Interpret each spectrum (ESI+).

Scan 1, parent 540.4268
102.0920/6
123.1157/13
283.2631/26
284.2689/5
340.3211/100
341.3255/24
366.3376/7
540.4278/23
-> Ion C31H58NO6+, likely [M+H]+ of C31H57NO6; structure open. Likely class: Fatty Acyls. Estimated probability 0.81. RT = 467 s.
Peak formulas, by exact mass: m/z 540.4278 precursor; m/z 366.3376 C23H44NO2+; m/z 340.3211 C21H42NO2+; m/z 283.2631 C18H35O2+; m/z 102.0920 C5H12NO+
Candidates for C31H57NO6 [M+H]+, with the chance of each: CCCCCCCCCCCCCCCC(=O)OCCN1C(C)(C)CC(OC(=O)CCC(=O)O)CC1(C)C (in silico): 0.23; not listed: 0.77

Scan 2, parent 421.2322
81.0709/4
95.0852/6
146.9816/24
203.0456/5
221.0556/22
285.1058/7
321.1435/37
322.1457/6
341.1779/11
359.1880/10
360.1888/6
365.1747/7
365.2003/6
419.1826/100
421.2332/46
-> Composition C18H39NaO7P+; not identified further. RT = 438 s

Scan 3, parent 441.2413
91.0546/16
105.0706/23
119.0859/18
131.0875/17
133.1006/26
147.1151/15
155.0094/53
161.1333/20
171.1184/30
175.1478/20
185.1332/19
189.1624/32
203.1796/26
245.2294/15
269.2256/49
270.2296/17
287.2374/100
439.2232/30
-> By mass alone: 133.1006 C10H13+, 119.0859 C9H11+, 91.0546 C7H7+. RT = 451 s

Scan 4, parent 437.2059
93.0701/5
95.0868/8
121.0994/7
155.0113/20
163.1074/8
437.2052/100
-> By mass alone: 163.1074 C6H15N2O3+, 93.0701 C7H9+. RT = 475 s

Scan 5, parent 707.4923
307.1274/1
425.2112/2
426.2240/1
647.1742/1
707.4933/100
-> Tentative composition C35H72NaO12+. Another ion of the same compound would help confirm this. RT = 480 s

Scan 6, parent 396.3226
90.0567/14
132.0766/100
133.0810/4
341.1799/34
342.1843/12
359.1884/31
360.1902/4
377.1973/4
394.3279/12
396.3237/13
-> Tentative composition C22H42N3O3+. RT = 442 s

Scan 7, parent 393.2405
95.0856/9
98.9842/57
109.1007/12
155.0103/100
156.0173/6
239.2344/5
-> Composition C19H38O6P+; not identified further. Likely class: Glycerophospholipids. Estimated probability 0.99. RT = 472 s.
Peak formulas, by exact mass: m/z 155.0103 C3H8O5P+; m/z 109.1007 C8H13+; m/z 98.9842 H4O4P+; m/z 95.0856 C7H11+

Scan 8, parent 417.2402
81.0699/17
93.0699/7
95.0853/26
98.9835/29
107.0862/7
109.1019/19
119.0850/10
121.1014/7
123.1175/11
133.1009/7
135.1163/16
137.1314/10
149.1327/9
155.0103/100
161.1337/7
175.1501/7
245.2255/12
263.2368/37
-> Tentative composition C21H38O6P+. Estimated probability 0.64. RT = 453 s.
Peak formulas, by exact mass: m/z 263.2368 C18H31O+; m/z 245.2255 C18H29+; m/z 155.0103 C3H8O5P+; m/z 149.1327 C11H17+; m/z 135.1163 C10H15+; m/z 133.1009 C10H13+; m/z 123.1175 C9H15+; m/z 121.1014 C9H13+; m/z 119.0850 C9H11+; m/z 109.1019 C8H13+; m/z 107.0862 C8H11+; m/z 98.9835 H4O4P+; m/z 95.0853 C7H11+; m/z 93.0699 C7H9+; m/z 81.0699 C6H9+
Candidates for C21H37O6P [M+H]+, with the chance of each: CPA(18:2(9Z,12Z)/0:0), CCCCCC=CCC=CCCCCCCCC(=O)OCC1COP(=O)(O)O1: 0.43; not listed: 0.57

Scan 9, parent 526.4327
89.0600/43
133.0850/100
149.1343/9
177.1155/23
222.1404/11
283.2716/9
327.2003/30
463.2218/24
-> Composition C27H60NO8+; not identified further. Likely class: Organooxygen compounds. A better scan would help confirm this. Estimated probability 0.94. RT = 486 s.
Peak formulas, by exact mass: m/z 327.2003 C14H31O8+; m/z 177.1155 C11H15NO+•

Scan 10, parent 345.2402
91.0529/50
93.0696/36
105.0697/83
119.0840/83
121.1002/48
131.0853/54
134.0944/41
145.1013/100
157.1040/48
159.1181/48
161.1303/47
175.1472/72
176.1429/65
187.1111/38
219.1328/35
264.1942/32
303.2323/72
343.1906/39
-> Tentative composition C20H34NaO3+. Estimated probability 0.66. RT = 444 s.
Peak formulas, by exact mass: m/z 303.2323 C20H31O2+ loss of H3NaO; m/z 187.1111 C13H15O+; m/z 175.1472 C13H19+; m/z 145.1013 C11H13+; m/z 131.0853 C10H11+; m/z 121.1002 C9H13+; m/z 105.0697 C8H9+; m/z 93.0696 C7H9+

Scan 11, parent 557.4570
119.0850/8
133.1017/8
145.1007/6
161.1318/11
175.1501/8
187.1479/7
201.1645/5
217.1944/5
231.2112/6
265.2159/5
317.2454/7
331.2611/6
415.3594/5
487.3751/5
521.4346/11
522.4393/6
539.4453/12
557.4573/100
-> Tentative composition C36H61O4+. Estimated probability 0.81. RT = 423 s.
Peak formulas, by exact mass: m/z 557.4573 precursor; m/z 539.4453 C36H59O3+ loss of H2O; m/z 521.4346 C36H57O2+ loss of 2 H2O; m/z 265.2159 C17H29O2+; m/z 231.2112 C17H27+; m/z 217.1944 C16H25+; m/z 201.1645 C15H21+; m/z 187.1479 C14H19+; m/z 161.1318 C12H17+; m/z 145.1007 C11H13+; m/z 133.1017 C10H13+; m/z 119.0850 C9H11+

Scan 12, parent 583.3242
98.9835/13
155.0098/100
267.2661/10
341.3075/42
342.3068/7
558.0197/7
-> A weak lead: LPI 18:0, C27H53O12P, [M+H-H2O]+. A better scan would help confirm this. Estimated probability 0.64. RT = 449 s.
Peak formulas, by exact mass: m/z 155.0098 C3H8O5P+; m/z 98.9835 H4O4P+

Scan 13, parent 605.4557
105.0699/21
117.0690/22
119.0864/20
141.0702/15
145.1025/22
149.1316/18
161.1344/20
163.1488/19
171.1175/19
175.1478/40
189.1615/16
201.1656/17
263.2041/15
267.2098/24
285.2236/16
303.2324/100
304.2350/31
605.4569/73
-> Tentative composition C40H61O4+. Estimated probability 0.83. RT = 441 s.
Peak formulas, by exact mass: m/z 605.4569 precursor; m/z 303.2324 C20H31O2+; m/z 267.2098 C20H27+; m/z 175.1478 C13H19+; m/z 171.1175 C13H15+; m/z 163.1488 C12H19+; m/z 149.1316 C11H17+; m/z 141.0702 C11H9+; m/z 119.0864 C9H11+; m/z 117.0690 C9H9+; m/z 105.0699 C8H9+

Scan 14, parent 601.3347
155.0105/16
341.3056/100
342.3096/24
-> Likely the lipid LPI 18:0 (C27H53O12P, [M+H]+). Estimated probability 0.78. RT = 449 s.
Peak formulas, by exact mass: m/z 341.3056 C21H41O3+; m/z 155.0105 C3H8O5P+

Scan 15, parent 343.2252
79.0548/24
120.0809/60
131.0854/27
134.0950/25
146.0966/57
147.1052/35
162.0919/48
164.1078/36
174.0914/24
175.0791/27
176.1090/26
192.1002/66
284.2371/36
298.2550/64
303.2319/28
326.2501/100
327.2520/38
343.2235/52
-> By mass alone: 131.0854 C10H11+, 120.0809 C8H10N+, 79.0548 C6H7+. RT = 428 s

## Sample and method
Organism or sample type: Homo sapiens
Acquired on: maXis
Sample metadata: mdd onset: After HIV; material: blood plasma; clinical group: HIV+, Lifetime MDD
Project: HNRC Plasma Samples - HIV+ and Control Patients - U19
Keywords: U19, HIV, Depression, Human, Plasma, HNRC
Accession: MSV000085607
